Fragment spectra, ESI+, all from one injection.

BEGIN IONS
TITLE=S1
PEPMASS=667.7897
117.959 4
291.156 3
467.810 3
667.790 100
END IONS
Likely inorganic or metal-containing ion. A better scan would help confirm this. (p = 0.74). Observed at 11.1 min.

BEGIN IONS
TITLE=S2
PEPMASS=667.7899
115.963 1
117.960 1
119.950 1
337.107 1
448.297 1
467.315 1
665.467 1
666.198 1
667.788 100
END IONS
Likely inorganic or metal-containing ion. A better scan would help confirm this. (p = 0.58). Observed at 11.2 min.

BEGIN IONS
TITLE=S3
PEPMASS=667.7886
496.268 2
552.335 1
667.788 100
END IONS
Likely inorganic or metal-containing ion. A better scan would help confirm this. (p = 0.76). Observed at 11.3 min.

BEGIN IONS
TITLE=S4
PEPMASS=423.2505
89.060 12 C4H9O2+
133.083 5
134.983 47 C3H4O4P+
152.994 37 C3H6O5P+
162.979 50 C4H4O5P+
180.988 100 C4H6O6P+
END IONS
Tentatively dibutyl 2-dibutoxyphosphorylbutanedioate, CCCCOC(=O)CC(C(=O)OCCCC)P(=O)(OCCCC)OCCCC (C20H39O7P, [M+H]+). Class: Organic phosphonic acids and derivatives. (p = 0.63). Observed at 7.4 min.
Structure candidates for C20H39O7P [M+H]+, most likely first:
63% dibutyl 2-dibutoxyphosphorylbutanedioate, CCCCOC(=O)CC(C(=O)OCCCC)P(=O)(OCCCC)OCCCC
37% other

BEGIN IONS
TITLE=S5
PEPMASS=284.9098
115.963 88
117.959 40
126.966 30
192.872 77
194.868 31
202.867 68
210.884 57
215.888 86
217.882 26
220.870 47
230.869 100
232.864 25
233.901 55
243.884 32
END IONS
Likely inorganic or metal-containing ion. (p = 0.80). Observed at 10.8 min.

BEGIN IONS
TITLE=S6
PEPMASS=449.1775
131.000 3
152.056 11
333.096 15 C15H18NaO7+
334.097 8
447.237 4
447.271 4
449.176 100 precursor
END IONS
Tentative composition C21H30NaO9+. A better scan would help confirm this. (p = 0.72). Observed at 5.0 min.

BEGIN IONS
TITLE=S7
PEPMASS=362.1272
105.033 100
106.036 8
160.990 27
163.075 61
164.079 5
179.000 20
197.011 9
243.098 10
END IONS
Formula candidates: C18H21ClN3O3+, score 0.30. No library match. Observed at 6.6 min.

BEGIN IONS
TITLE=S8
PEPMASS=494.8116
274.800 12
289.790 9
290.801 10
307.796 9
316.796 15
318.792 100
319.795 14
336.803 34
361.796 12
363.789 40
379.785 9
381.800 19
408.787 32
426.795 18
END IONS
Likely inorganic or metal-containing ion. (p = 0.80). Observed at 10.2 min.

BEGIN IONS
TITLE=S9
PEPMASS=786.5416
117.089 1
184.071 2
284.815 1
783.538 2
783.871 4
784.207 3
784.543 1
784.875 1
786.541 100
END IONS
Tentative composition C44H78NNaO7P+. Another ion of the same compound would help confirm this. Observed at 9.5 min.

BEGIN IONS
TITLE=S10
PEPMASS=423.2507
134.983 26 C3H4O4P+
152.994 20 C3H6O5P+
162.978 37 C4H4O5P+
180.989 100 C4H6O6P+
181.992 4
END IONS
Tentatively dibutyl 2-dibutoxyphosphorylbutanedioate, CCCCOC(=O)CC(C(=O)OCCCC)P(=O)(OCCCC)OCCCC (C20H39O7P, [M+H]+). (p = 0.64). Observed at 7.3 min.
Structure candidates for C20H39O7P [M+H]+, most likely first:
64% dibutyl 2-dibutoxyphosphorylbutanedioate, CCCCOC(=O)CC(C(=O)OCCCC)P(=O)(OCCCC)OCCCC
36% other

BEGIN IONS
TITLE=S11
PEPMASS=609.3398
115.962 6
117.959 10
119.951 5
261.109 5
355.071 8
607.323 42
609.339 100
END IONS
Likely siloxane background ion. A better scan would help confirm this. (p = 0.85). Observed at 11.0 min.

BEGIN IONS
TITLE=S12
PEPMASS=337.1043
77.038 1 C6H5+ phenyl
105.033 29 C7H5O+ benzoyl
106.037 4
149.058 16 C9H9O2+
150.063 4
160.990 12
161.993 3
179.000 7
180.003 1
197.012 4
215.023 2
249.042 1
337.104 100 precursor
END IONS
Likely Diethylene glycol dibenzoate, O=C(OCCOCCOC(=O)c1ccccc1)c1ccccc1 (C18H18O5, [M+Na]+). (p = 0.86). Observed at 5.9 min.
Structure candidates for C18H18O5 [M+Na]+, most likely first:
86% Diethylene glycol dibenzoate, O=C(OCCOCCOC(=O)c1ccccc1)c1ccccc1
14% other

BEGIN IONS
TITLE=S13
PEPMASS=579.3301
134.982 5 C3H4O4P+
145.003 4 C5H6O3P+
162.978 8 C4H4O5P+
180.989 60 C4H6O6P+
216.989 14 C7H6O6P+
219.005 8
235.000 28
237.052 12
244.984 28 C8H6O7P+
262.995 100
263.996 11
319.057 8
375.116 4
449.192 6 C20H34O9P+
END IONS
C28H52O10P+; most likely C28H51O10P as [M+H]+. No structure assigned. A better scan would help confirm this. (p = 0.75). Observed at 8.1 min.
Structure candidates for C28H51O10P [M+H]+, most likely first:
13% CCCCOC(=O)CC(C(=O)OCCCC)P(=O)(OCCCC)C(CC(=O)OCCCC)C(=O)OCCCC (in silico)
87% other

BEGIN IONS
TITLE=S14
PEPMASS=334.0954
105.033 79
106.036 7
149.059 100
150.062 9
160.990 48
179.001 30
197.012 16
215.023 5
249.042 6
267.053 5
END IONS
Formula candidates: C15H17N3O4P+, score 0.11. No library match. Observed at 5.9 min.

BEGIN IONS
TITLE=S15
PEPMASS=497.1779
90.977 2 C3NaO2+
157.080 2
233.076 17 C11H14NaO4+
381.094 10 C19H18NaO7+
497.178 100 precursor
END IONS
Tentative composition C25H30NaO9+. A better scan would help confirm this. (p = 0.82). Observed at 5.5 min.

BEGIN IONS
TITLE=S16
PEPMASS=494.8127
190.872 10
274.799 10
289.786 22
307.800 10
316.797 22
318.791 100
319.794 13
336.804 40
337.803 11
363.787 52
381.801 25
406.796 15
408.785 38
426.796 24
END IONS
Likely inorganic or metal-containing ion. (p = 0.80). Observed at 10.2 min.

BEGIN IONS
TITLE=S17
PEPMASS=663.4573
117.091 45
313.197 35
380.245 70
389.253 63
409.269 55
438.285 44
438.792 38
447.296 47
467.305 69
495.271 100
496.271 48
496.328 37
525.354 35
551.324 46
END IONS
Ion formula C42H64O4P+; adduct and structure open. A better scan would help confirm this. Observed at 11.3 min.

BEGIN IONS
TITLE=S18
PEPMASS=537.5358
281.293 15 C18H37N2+
282.279 100 C18H36NO+
283.284 17
284.284 5
299.306 20 C18H39N2O+
318.790 13
319.799 5
336.802 6
363.789 12
381.803 5
408.783 12
426.801 6
453.782 11
471.795 5
END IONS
[M+H]+ of C34H68N2O2; a weak lead is N-[2-(hexadecanoylamino)ethyl]hexadecanamide, CCCCCCCCCCCCCCCC(=O)NCCNC(=O)CCCCCCCCCCCCCCC or something close to it. Class: Fatty Acyls. A better scan would help confirm this. (p = 0.68). Observed at 11.3 min.
Structure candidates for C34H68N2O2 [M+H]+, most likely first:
68% N-[2-(hexadecanoylamino)ethyl]hexadecanamide, CCCCCCCCCCCCCCCC(=O)NCCNC(=O)CCCCCCCCCCCCCCC
32% other

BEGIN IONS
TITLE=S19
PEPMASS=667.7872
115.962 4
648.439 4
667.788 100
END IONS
Likely inorganic or metal-containing ion. A better scan would help confirm this. (p = 0.78). Observed at 11.1 min.

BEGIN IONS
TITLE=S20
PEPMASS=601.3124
179.067 14
259.034 17
315.097 43
316.099 7
443.181 4
471.174 7 C20H33NaO9P+
499.245 12
500.247 3
501.259 6
527.236 19 C24H41NaO9P+ loss of C4H10O
528.243 4
545.250 14 C24H43NaO10P+ loss of C4H8
546.252 4
601.312 100 precursor
END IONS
C28H51NaO10P+; most likely C28H51O10P as [M+Na]+. No structure assigned. A better scan would help confirm this. (p = 0.79). Observed at 8.1 min.

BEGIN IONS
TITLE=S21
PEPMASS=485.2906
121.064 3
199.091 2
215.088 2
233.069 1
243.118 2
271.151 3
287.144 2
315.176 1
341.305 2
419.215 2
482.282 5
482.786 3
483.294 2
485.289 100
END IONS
Formula: undetermined. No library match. Observed at 6.9 min.

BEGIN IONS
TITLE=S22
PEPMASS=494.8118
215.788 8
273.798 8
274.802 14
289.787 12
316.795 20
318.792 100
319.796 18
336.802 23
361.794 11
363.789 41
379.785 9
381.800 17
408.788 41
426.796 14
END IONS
Likely inorganic or metal-containing ion. (p = 0.80). Observed at 10.8 min.

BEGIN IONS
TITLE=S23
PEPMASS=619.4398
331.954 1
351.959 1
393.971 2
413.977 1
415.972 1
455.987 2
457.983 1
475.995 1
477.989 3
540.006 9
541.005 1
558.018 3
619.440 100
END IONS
Tentative composition C31H64NaO10+. Another ion of the same compound would help confirm this. Observed at 7.1 min.

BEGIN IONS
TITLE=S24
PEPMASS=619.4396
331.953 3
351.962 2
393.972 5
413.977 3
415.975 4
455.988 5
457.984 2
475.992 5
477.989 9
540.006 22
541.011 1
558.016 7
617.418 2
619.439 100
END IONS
Ion formula C31H64NaO10+; adduct and structure open. Another ion of the same compound would help confirm this. Observed at 7.1 min.

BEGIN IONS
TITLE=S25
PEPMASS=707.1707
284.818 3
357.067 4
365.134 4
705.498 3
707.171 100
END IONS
Likely siloxane background ion. A better scan would help confirm this. (p = 0.93). Observed at 9.4 min.

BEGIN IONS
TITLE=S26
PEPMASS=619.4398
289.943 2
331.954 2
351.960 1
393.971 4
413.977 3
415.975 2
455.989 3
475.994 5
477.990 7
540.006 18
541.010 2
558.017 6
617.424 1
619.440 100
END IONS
Ion formula C31H64NaO10+; adduct and structure open. Another ion of the same compound would help confirm this. Observed at 7.1 min.

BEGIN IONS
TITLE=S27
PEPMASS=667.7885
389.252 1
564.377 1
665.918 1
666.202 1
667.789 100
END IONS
Likely inorganic or metal-containing ion. A better scan would help confirm this. (p = 0.74). Observed at 11.2 min.

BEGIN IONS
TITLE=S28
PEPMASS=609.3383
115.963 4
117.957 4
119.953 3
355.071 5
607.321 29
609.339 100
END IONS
Tentative composition C34H50NaO8+. A better scan would help confirm this. Observed at 11.1 min.

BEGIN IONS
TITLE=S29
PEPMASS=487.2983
263.047 45
264.049 13
319.050 6
319.110 74 C17H20O4P+
320.116 8
375.172 100 C21H28O4P+
376.177 27
431.229 17 C25H36O4P+ loss of C4H8
485.347 6
END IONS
Tentatively CC(C)(C)c1cc2c(c(C(C)(C)C)c1)OP(=O)(O)Oc1c(cc(C(C)(C)C)cc1C(C)(C)C)C2 (C29H43O4P, [M+H]+). Class: Organic phosphoric acids and derivatives. (p = 0.58). Observed at 7.7 min.
Structure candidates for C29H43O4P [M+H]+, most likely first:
58% CC(C)(C)c1cc2c(c(C(C)(C)C)c1)OP(=O)(O)Oc1c(cc(C(C)(C)C)cc1C(C)(C)C)C2
42% other

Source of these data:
Sample origin: Homo sapiens
Mass spectrometer: maXis
Treatment: before probiotic supplement
Clinical group: pregnant
Method: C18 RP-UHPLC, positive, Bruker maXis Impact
Material: vaginal swab
Study: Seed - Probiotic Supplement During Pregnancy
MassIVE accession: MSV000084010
